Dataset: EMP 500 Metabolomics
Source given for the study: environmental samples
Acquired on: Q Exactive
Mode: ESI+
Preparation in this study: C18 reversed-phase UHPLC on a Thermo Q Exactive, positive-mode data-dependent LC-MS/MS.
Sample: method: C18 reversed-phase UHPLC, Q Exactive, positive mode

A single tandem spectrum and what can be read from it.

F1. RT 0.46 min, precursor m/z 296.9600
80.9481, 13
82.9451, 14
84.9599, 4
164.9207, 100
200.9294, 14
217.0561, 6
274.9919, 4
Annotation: Reads as inorganic or metal-containing ion.
